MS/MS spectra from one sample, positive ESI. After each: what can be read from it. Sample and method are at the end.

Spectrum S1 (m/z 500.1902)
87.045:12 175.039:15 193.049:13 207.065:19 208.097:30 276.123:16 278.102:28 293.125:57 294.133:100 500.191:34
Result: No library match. No formula scored well. By mass alone: 87.045 C4H7O2+. Elutes at 3.4 min.

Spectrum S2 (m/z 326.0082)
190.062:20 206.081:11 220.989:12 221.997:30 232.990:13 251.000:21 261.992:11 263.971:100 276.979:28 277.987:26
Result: Likely metal adduct ion. Elutes at 3.4 min.

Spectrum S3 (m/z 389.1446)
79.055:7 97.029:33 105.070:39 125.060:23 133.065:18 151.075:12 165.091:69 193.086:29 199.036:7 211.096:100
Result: C17H25O10+; most likely C17H24O10 as [M+H]+. No structure assigned. Elutes at 3.4 min.
Assigned peaks: m/z 79.055 C6H7+ | m/z 97.029 C5H5O2+ | m/z 105.070 C8H9+ | m/z 125.060 C7H9O2+ | m/z 133.065 C9H9O+ | m/z 151.075 C9H11O2+ | m/z 165.091 C10H13O2+ | m/z 193.086 C11H13O3+ | m/z 211.096 C11H15O4+

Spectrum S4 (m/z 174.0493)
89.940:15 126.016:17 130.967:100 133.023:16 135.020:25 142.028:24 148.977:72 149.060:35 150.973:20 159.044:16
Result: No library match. No formula scored well. Elutes at 3.4 min.

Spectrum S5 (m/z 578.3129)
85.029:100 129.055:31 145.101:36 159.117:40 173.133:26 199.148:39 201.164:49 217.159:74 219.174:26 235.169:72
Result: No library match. No formula scored well. By mass alone: 173.133 C13H17+, 145.101 C11H13+, 129.055 C6H9O3+, 85.029 C4H5O2+. Elutes at 3.4 min.

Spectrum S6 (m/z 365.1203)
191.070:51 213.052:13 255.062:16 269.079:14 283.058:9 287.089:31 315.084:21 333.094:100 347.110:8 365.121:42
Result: Ion formula probably C16H22NaO8+. Elutes at 3.4 min.
Assigned peaks: m/z 191.070 C11H11O3+ | m/z 213.052 C11H10NaO3+ | m/z 287.089 C14H16NaO5+ (loss of C2H6O3) | m/z 333.094 C15H18NaO7+ (loss of CH4O) | m/z 347.110 C16H20NaO7+ (loss of H2O) | m/z 365.121 precursor

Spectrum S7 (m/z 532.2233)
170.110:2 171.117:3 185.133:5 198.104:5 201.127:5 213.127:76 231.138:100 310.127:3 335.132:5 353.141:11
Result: Ion formula probably C24H38NO10S+. Elutes at 3.4 min.
Assigned peaks: m/z 185.133 C14H17+ | m/z 201.127 C14H17O+ | m/z 213.127 C15H17O+ | m/z 231.138 C15H19O2+ | m/z 335.132 C18H23O4S+

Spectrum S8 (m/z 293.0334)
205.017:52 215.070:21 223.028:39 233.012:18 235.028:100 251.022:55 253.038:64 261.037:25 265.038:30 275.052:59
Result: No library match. No formula scored well. Losses from the precursor: C2H4O2 to 233.012. Elutes at 3.4 min.

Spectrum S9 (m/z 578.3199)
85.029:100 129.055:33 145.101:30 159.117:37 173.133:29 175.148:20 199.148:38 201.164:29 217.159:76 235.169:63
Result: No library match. Formula candidates: C31H45N3NaO6+ (score 0.11, explains 100%). By mass alone: 173.133 C13H17+, 159.117 C12H15+, 145.101 C11H13+, 129.055 C6H9O3+, 85.029 C4H5O2+. Elutes at 3.4 min.

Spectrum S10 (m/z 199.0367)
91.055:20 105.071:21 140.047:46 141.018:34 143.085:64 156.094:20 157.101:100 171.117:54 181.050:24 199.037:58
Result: Ion formula probably C10H8NaO3+. May be an in-source fragment. Some main peaks are unassigned, so the spectrum may be mixed. Elutes at 3.4 min.

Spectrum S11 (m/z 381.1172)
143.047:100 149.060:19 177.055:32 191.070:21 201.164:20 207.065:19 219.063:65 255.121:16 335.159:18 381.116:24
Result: C16H22NaO9+; most likely C16H22O9 as [M+Na]+. No structure assigned. Elutes at 3.4 min.
Assigned peaks: m/z 143.047 C8H8NaO+ | m/z 149.060 C9H9O2+ | m/z 177.055 C10H9O3+ | m/z 219.063 C10H12NaO4+ | m/z 381.116 precursor

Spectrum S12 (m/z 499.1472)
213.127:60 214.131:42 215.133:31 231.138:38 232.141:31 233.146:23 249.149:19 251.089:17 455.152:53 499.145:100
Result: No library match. No formula scored well. Elutes at 3.4 min.

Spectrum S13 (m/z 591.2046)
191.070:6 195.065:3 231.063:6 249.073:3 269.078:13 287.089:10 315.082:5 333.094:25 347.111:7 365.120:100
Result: Ion formula probably C27H36NaO13+. Elutes at 3.4 min.

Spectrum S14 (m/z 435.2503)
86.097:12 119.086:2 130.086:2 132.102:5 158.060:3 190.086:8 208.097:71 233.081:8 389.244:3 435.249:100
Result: Ion formula probably C23H35N2O6+. Elutes at 3.5 min.
Ranked candidates for C23H34N2O6 [M+H]+: CCC(C)C(C(=O)O)N(C(=O)CCCCCO)C(=O)C(Cc1ccccc1)NC(C)=O (in silico): 0.13 | none of these: 0.87
Assigned peaks: m/z 86.097 C5H12N+ | m/z 132.102 C6H14NO2+ | m/z 190.086 C11H12NO2+ | m/z 208.097 C11H14NO3+ | m/z 233.081 C13H13O4+ | m/z 389.244 C22H33N2O4+ (loss of CH2O2) | m/z 435.249 precursor

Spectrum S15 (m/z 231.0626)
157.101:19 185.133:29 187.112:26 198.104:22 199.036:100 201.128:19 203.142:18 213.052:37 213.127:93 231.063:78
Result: C11H12NaO4+; most likely C11H12O4 as [M+Na]+. No structure assigned. Elutes at 3.5 min.

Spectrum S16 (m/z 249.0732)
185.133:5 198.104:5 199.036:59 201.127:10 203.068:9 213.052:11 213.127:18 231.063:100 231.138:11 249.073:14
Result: [M+Na]+ of C11H14O5; best candidate, uncertain: Genipin, COC(=O)C1=COC(O)C2C(CO)=CCC12. Class: Prenol lipids. Elutes at 3.5 min.
Ranked candidates for C11H14O5 [M+Na]+: Genipin, COC(=O)C1=COC(O)C2C(CO)=CCC12: 0.57 | COC(=O)C1=C2CCC(C)=C2C(O)OC1O: 0.07 | none of these: 0.36
Assigned peaks: m/z 203.068 C10H12NaO3+ (loss of CH2O2) | m/z 231.063 C11H12NaO4+ (loss of H2O) | m/z 249.073 precursor

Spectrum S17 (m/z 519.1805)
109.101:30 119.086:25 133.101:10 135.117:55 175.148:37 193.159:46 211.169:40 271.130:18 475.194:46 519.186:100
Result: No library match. No formula scored well. By mass alone: 135.117 C10H15+, 133.101 C10H13+, 119.086 C9H11+, 109.101 C8H13+. Elutes at 3.5 min.

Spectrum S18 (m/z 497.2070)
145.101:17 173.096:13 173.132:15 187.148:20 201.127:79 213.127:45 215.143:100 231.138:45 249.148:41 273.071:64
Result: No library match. No formula scored well. By mass alone: 173.132 C13H17+, 145.101 C11H13+. Elutes at 3.5 min.

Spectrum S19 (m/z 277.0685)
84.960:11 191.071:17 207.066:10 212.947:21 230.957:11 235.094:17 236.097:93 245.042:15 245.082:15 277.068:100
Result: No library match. No formula scored well. Losses from the precursor: CH4O to 245.042. Elutes at 3.5 min.

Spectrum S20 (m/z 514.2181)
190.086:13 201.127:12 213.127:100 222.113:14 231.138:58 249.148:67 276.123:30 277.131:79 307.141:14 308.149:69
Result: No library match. Formula candidates: C26H32N3O8+ (score 0.45, explains 90%). Elutes at 3.5 min.

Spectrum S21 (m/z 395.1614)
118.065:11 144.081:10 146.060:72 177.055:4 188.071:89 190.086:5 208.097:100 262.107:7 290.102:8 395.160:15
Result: C22H23N2O5+; most likely C22H22N2O5 as [M+H]+. No structure assigned. Elutes at 3.5 min.
Assigned peaks: m/z 118.065 C8H8N+ | m/z 144.081 C10H10N+ | m/z 146.060 C9H8NO+ | m/z 188.071 C11H10NO2+ | m/z 190.086 C11H12NO2+ | m/z 208.097 C11H14NO3+ | m/z 262.107 C14H16NO4+ | m/z 290.102 C15H16NO5+ | m/z 395.160 precursor

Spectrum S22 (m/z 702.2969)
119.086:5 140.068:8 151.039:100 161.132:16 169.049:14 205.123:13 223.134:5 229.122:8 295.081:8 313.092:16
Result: Ion formula probably C32H48NO16+. This ion alone may not settle the call. Elutes at 3.5 min.
Assigned peaks: m/z 119.086 C9H11+ | m/z 151.039 C8H7O3+ | m/z 161.132 C12H17+ | m/z 169.049 C8H9O4+ | m/z 205.123 C13H17O2+ | m/z 223.134 C13H19O3+ | m/z 229.122 C15H17O2+ | m/z 313.092 C14H17O8+

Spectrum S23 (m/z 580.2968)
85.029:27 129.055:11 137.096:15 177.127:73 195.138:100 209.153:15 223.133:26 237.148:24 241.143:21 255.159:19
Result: Ion formula probably C26H46NO13+. This ion alone may not settle the call. Elutes at 3.6 min.
Assigned peaks: m/z 85.029 C4H5O2+ | m/z 129.055 C6H9O3+ | m/z 137.096 C9H13O+ | m/z 177.127 C12H17O+ | m/z 195.138 C12H19O2+ | m/z 209.153 C13H21O2+ | m/z 223.133 C13H19O3+ | m/z 237.148 C14H21O3+ | m/z 241.143 C13H21O4+ | m/z 255.159 C14H23O4+

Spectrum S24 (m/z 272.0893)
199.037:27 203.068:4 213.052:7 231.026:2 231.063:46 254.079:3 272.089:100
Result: Ion formula probably C13H15NNaO4+. This ion alone may not settle the call. Elutes at 3.6 min.
Assigned peaks: m/z 199.037 C10H8NaO3+ (loss of C3H7NO) | m/z 203.068 C10H12NaO3+ (loss of C3H3NO) | m/z 213.052 C11H10NaO3+ (loss of C2H5NO) | m/z 231.063 C11H12NaO4+ (loss of C2H3N) | m/z 254.079 C13H13NNaO3+ (loss of H2O) | m/z 272.089 precursor

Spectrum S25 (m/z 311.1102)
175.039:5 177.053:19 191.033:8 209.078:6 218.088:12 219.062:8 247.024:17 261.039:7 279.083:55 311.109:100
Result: C13H20NaO7+; most likely C13H20O7 as [M+Na]+. No structure assigned. Elutes at 3.6 min.

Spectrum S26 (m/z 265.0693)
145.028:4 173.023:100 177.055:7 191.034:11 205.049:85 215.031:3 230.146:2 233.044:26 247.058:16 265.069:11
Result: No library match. Formula candidates: C8H14ClN4O4+ (score 0.10, explains 66%). Losses from the precursor: CH4O to 233.044, C2H4O2 to 205.049. Elutes at 3.6 min.

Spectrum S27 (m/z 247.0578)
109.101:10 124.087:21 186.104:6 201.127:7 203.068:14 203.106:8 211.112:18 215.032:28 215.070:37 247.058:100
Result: C11H12NaO5+; most likely C11H12O5 as [M+Na]+. No structure assigned. Elutes at 3.6 min.

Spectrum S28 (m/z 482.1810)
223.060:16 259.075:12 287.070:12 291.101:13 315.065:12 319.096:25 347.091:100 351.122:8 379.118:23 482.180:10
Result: Ion formula probably C26H28NO8+. Elutes at 3.6 min.
Assigned peaks: m/z 223.060 C11H11O5+ | m/z 259.075 C18H11O2+ | m/z 287.070 C19H11O3+ | m/z 291.101 C19H15O3+ | m/z 319.096 C20H15O4+ | m/z 347.091 C21H15O5+ | m/z 379.118 C22H19O6+ | m/z 482.180 precursor

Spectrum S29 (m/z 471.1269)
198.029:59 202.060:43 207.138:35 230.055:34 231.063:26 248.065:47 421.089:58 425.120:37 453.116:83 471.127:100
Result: C22H24NaO10+; most likely C22H24O10 as [M+Na]+. No structure assigned. Elutes at 3.6 min.
Assigned peaks: m/z 198.029 C10H7NaO3+• | m/z 202.060 C10H11NaO3+• | m/z 207.138 C13H19O2+ | m/z 230.055 C11H11NaO4+• | m/z 231.063 C11H12NaO4+ | m/z 248.065 C11H13NaO5+• | m/z 453.116 C22H22NaO9+ (loss of H2O) | m/z 471.127 precursor

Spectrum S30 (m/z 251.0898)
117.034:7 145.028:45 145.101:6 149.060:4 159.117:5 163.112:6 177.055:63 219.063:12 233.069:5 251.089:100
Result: Ion formula probably C11H16NaO5+. This scan alone may not settle the call. Elutes at 3.7 min.
Assigned peaks: m/z 117.034 C8H5O+ | m/z 145.028 C9H5O2+ | m/z 149.060 C9H9O2+ | m/z 177.055 C10H9O3+ (loss of CH7NaO2) | m/z 219.063 C10H12NaO4+ (loss of CH4O) | m/z 251.089 precursor

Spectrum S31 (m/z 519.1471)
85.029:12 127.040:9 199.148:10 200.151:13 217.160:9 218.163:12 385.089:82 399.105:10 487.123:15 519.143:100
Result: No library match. No formula scored well. Losses from the precursor: CH4O to 487.123. By mass alone: 127.040 C6H7O3+, 85.029 C4H5O2+. Elutes at 3.7 min.

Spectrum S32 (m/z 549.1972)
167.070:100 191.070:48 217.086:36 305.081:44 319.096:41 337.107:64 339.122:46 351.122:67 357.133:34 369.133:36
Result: [M+H]+ of C27H32O12; a weak lead is COc1cc(C2Oc3c(OC)cc(C=CC=O)cc3C2COC2OC(CO)C(O)C(O)C2O)cc(OC)c1O or something close to it. Class: 2-arylbenzofuran flavonoids. Elutes at 3.7 min.
Ranked candidates for C27H32O12 [M+H]+: COc1cc(C2Oc3c(OC)cc(C=CC=O)cc3C2COC2OC(CO)C(O)C(O)C2O)cc(OC)c1O: 0.29 | none of these: 0.71
Assigned peaks: m/z 167.070 C9H11O3+ | m/z 191.070 C11H11O3+ | m/z 217.086 C13H13O3+ | m/z 351.122 C21H19O5+ | m/z 357.133 C20H21O6+ | m/z 369.133 C21H21O6+

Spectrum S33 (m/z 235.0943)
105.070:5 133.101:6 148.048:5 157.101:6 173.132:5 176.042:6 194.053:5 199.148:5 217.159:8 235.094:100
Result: C11H16NaO4+; most likely C11H16O4 as [M+Na]+. No structure assigned. Elutes at 3.7 min.

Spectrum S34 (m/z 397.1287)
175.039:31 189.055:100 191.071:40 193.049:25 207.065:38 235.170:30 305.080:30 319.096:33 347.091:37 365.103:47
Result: C22H21O7+; most likely C22H20O7 as [M+H]+. No structure assigned. Elutes at 3.7 min.
Ranked candidates for C22H20O7 [M+H]+: Preussomerin YT2, COC1CCC23Oc4cccc5c4C(Oc4ccc(O)c1c42)(O3)C(OC)CC5=O: 0.23 | COc1cccc2c1C(=O)CC(OC)C21OC2c3c1ccc(O)c3C(O)C1OC21: 0.05 | none of these: 0.72
Assigned peaks: m/z 175.039 C10H7O3+ | m/z 189.055 C11H9O3+ | m/z 191.071 C11H11O3+ | m/z 193.049 C10H9O4+ | m/z 207.065 C11H11O4+ | m/z 347.091 C21H15O5+ (loss of CH6O2) | m/z 365.103 C21H17O6+ (loss of CH4O)

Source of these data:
Source: Stachytarpheta cayennensis
MS platform: Q Exactive
Material: plant
Latitude and longitude as deposited: 21.64 N, 158.05 W
Extract: methanol-water (4:1)
Method: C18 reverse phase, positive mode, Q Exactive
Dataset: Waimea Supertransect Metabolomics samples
